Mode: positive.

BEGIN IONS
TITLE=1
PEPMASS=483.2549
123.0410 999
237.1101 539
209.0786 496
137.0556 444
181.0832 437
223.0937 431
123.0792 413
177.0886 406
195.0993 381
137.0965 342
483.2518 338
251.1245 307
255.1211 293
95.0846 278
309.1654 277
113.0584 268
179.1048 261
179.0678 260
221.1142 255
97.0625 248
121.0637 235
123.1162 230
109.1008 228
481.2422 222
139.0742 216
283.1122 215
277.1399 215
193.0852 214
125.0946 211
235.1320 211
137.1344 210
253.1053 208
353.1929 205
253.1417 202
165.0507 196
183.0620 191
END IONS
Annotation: Low-mass fragments fit 123.1162 C9H15+, 109.1008 C8H13+. RT = 593 s

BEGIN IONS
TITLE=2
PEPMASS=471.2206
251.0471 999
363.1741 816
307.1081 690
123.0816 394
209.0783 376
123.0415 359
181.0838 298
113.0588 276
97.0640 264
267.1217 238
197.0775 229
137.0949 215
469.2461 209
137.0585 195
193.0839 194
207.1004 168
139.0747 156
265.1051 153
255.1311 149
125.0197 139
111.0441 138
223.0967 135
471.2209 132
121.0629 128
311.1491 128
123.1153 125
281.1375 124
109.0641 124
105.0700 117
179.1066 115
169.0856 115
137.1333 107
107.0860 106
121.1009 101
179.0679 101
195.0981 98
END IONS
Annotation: Low-mass fragments fit 111.0441 C6H7O2+, 105.0700 C8H9+. RT = 501 s

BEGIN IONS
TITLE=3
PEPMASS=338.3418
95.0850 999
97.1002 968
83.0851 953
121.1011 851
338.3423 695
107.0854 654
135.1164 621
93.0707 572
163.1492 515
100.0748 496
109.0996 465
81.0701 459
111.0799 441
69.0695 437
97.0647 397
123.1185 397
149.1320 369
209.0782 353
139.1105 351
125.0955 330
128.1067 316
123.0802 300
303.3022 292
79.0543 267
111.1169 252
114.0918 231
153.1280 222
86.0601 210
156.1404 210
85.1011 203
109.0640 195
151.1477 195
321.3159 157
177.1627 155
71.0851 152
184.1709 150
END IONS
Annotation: Likely formula C22H43NO ([M+H]+, ion C22H44NO+). Class: Fatty Acyls. Estimated probability 0.94. RT = 578 s.
Fragment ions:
  338.3423 = C22H44NO+ precursor
  177.1627 = C13H21+
  153.1280 = C10H17O+
  151.1477 = C11H19+
  149.1320 = C11H17+
  139.1105 = C9H15O+
  135.1164 = C10H15+
  128.1067 = C7H14NO+
  125.0955 = C8H13O+
  114.0918 = C6H12NO+
  111.1169 = C8H15+
  111.0799 = C7H11O+
  109.0640 = C7H9O+
  107.0854 = C8H11+
  100.0748 = C5H10NO+
  97.1002 = C7H13+
  97.0647 = C6H9O+
  95.0850 = C7H11+
  86.0601 = C4H8NO+
  85.1011 = C6H13+
  83.0851 = C6H11+
  81.0701 = C6H9+
  79.0543 = C6H7+
  71.0851 = C5H11+
  69.0695 = C5H9+

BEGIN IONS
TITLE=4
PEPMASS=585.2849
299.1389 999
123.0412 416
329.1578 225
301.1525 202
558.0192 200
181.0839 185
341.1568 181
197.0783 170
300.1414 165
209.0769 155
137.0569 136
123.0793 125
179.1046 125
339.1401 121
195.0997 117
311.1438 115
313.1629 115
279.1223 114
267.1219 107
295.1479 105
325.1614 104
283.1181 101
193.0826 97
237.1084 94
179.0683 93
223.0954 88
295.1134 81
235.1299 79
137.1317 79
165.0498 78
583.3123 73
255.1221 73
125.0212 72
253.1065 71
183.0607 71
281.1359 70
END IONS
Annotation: Low-mass fragments fit 137.1317 C10H17+. RT = 560 s

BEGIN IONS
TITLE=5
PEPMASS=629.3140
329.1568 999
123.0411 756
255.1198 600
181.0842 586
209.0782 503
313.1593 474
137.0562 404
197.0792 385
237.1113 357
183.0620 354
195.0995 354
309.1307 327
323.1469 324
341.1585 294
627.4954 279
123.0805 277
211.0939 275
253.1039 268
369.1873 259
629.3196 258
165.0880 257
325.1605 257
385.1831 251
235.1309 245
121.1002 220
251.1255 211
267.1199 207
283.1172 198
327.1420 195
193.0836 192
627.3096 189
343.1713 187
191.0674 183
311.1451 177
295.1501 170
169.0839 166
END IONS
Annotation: Unknown. RT = 595 s

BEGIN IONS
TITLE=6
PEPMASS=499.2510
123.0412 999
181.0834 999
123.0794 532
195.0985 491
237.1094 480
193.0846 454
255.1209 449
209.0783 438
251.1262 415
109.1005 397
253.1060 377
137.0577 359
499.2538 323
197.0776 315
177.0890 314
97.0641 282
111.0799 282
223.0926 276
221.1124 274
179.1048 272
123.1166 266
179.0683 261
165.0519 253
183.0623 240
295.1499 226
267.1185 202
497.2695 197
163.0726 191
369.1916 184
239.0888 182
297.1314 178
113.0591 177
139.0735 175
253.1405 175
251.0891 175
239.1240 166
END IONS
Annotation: Low-mass fragments fit 123.1166 C9H15+, 111.0799 C7H11O+, 109.1005 C8H13+. RT = 579 s

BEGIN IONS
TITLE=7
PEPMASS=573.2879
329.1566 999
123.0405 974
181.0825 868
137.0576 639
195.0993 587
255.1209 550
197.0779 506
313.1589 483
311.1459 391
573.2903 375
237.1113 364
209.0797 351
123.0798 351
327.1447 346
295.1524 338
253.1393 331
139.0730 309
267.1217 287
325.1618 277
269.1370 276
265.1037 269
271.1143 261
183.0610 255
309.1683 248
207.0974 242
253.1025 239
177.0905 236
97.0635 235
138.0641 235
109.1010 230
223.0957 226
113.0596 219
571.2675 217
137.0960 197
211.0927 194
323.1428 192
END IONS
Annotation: Low-mass fragments fit 137.0960 C9H13O+, 113.0596 C6H9O2+, 109.1010 C8H13+. RT = 573 s

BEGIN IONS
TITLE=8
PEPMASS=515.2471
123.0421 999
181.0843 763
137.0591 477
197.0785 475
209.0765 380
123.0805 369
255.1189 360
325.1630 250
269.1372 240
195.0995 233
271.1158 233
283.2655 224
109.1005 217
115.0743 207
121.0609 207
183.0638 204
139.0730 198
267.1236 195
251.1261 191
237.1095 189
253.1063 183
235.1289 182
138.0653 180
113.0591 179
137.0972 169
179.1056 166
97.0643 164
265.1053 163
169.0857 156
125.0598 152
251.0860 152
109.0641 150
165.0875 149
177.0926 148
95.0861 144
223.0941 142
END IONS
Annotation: Ion formula probably C21H35N6O9+. The call may need more than this one scan. Estimated probability 0.77. RT = 547 s.
Fragment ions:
  325.1630 = C17H25O6+
  271.1158 = C11H17N3O5+•
  269.1372 = C14H21O5+
  267.1236 = C15H15N4O+
  265.1053 = C12H15N3O4+•
  253.1063 = C13H17O5+
  251.1261 = C12H17N3O3+•
  223.0941 = C8H11N6O2+
  179.1056 = C11H15O2+
  169.0857 = C9H13O3+
  125.0598 = C7H9O2+
  121.0609 = C3H9N2O3+
  115.0743 = C6H11O2+
  113.0591 = C6H9O2+
  109.1005 = C8H13+
  109.0641 = C7H9O+
  97.0643 = C6H9O+
  95.0861 = C7H11+

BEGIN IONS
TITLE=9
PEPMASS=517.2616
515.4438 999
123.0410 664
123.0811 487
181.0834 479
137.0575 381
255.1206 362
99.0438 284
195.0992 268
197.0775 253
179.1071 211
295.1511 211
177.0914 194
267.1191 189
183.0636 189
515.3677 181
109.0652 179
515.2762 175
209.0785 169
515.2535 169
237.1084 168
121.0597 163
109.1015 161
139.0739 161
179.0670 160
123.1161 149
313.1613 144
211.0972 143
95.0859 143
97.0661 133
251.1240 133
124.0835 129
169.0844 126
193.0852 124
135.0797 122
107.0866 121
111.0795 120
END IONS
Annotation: Low-mass fragments fit 123.1161 C9H15+, 109.1015 C8H13+, 109.0652 C7H9O+, 99.0438 C5H7O2+, 95.0859 C7H11+. RT = 591 s

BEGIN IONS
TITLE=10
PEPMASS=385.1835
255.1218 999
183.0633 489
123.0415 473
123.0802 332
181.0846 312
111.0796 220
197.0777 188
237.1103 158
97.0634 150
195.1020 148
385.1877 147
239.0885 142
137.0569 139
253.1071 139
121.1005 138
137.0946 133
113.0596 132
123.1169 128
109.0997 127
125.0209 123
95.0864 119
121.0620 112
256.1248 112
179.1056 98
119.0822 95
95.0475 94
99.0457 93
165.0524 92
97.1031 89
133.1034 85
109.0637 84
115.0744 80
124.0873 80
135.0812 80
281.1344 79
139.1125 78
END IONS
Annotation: Low-mass fragments fit 123.1169 C9H15+, 113.0596 C6H9O2+. RT = 588 s

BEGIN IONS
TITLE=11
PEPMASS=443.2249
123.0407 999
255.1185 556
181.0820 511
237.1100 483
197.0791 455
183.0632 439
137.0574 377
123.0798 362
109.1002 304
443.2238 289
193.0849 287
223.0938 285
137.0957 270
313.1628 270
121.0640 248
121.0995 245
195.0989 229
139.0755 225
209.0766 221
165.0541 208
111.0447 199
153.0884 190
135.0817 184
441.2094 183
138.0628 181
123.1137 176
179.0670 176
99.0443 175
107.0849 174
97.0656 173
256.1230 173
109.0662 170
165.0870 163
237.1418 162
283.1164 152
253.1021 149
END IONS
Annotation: Ion formula probably C20H36NaO9+. A better scan would help confirm this. Estimated probability 0.72. RT = 560 s.
Fragment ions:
  443.2238 = C20H36NaO9+ precursor
  313.1628 = C16H25O6+
  223.0938 = C10H16NaO4+
  193.0849 = C11H13O3+
  183.0632 = C7H12NaO4+
  179.0670 = C8H12NaO3+
  165.0541 = C9H9O3+
  153.0884 = C7H14NaO2+
  139.0755 = C8H11O2+
  137.0957 = C9H13O+
  121.0640 = C8H9O+
  111.0447 = C6H7O2+
  109.1002 = C8H13+
  107.0849 = C8H11+
  99.0443 = C5H7O2+
  97.0656 = C6H9O+

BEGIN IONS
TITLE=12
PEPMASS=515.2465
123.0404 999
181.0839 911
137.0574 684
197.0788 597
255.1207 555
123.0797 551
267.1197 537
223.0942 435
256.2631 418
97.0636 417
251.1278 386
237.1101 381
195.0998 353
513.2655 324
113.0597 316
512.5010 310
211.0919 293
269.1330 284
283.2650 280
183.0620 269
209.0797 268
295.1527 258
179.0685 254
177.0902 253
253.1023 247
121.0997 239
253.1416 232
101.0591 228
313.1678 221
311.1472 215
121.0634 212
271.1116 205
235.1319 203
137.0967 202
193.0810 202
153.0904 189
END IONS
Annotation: Ion formula probably C21H35N6O9+. The call may need more than this one scan. Estimated probability 0.78. RT = 582 s.
Fragment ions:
  295.1527 = C16H23O5+
  269.1330 = C9H21N2O7+
  267.1197 = C10H15N6O3+
  253.1416 = C12H19N3O3+•
  253.1023 = C8H17N2O7+
  235.1319 = C14H19O3+
  223.0942 = C8H11N6O2+
  211.0919 = C6H15N2O6+
  193.0810 = C6H13N2O5+
  179.0685 = C8H9N3O2+•
  177.0902 = C11H13O2+
  153.0904 = C9H13O2+
  137.0967 = C9H13O+
  121.0634 = C6H7N3+•
  113.0597 = C6H9O2+
  101.0591 = C5H9O2+

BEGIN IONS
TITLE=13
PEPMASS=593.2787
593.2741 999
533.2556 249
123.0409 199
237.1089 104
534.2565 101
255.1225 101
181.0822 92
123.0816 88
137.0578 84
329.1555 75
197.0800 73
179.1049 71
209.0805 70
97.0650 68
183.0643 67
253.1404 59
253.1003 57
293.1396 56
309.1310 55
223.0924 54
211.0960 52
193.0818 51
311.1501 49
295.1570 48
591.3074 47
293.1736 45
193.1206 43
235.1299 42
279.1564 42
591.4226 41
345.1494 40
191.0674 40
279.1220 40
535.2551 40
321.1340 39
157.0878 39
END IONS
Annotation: Mass differences fit C2H4O2 to 533.2556. Low-mass fragments fit 97.0650 C6H9O+. RT = 523 s

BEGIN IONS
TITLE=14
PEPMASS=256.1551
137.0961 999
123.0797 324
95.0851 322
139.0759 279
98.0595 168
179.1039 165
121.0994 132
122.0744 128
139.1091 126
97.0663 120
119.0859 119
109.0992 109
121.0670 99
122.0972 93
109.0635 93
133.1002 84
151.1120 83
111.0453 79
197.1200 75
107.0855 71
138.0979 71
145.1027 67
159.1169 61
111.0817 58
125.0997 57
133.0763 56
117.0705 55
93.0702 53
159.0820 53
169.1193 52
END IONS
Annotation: Ion formula probably C13H22NO4+. A better scan would help confirm this. Estimated probability 0.89. RT = 543 s.
Fragment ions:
  159.1169 = C12H15+
  151.1120 = C10H15O+
  139.0759 = C8H11O2+
  137.0961 = C9H13O+
  133.1002 = C10H13+
  119.0859 = C9H11+
  117.0705 = C9H9+
  107.0855 = C8H11+
  98.0595 = C5H8NO+
  95.0851 = C7H11+
  93.0702 = C7H9+

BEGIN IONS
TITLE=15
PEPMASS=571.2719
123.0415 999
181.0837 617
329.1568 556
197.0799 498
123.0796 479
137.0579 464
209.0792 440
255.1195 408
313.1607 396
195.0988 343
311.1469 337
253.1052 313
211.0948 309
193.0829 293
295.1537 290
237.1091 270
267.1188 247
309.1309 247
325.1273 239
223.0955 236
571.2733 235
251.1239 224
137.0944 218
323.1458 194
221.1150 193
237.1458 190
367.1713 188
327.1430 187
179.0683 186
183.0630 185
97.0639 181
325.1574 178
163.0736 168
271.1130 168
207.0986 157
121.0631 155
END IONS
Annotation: No confident match or formula. RT = 563 s

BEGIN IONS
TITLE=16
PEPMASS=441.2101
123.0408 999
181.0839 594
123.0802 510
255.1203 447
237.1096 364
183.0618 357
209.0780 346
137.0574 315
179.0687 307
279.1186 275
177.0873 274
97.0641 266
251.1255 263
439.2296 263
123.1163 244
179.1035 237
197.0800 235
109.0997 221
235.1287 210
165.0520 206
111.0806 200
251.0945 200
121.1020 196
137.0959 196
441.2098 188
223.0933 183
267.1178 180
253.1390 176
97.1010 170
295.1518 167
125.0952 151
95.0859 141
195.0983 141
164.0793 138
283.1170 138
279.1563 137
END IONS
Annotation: Mass differences fit C6H10O4 to 295.1518, C6H10O5 to 279.1563. Low-mass fragments fit 137.0959 C9H13O+, 123.1163 C9H15+, 111.0806 C7H11O+, 97.1010 C7H13+, 95.0859 C7H11+. RT = 564 s

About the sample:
Species named by the depositors: Homo sapiens
Acquired on: maXis
Study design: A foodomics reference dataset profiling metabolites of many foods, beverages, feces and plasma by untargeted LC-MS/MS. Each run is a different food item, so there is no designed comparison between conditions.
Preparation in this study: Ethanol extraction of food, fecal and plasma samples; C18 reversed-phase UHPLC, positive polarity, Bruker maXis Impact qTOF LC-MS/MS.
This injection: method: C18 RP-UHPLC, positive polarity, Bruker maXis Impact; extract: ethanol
Project: CIAO C18-LC-MS/MS Positive Polarity
MassIVE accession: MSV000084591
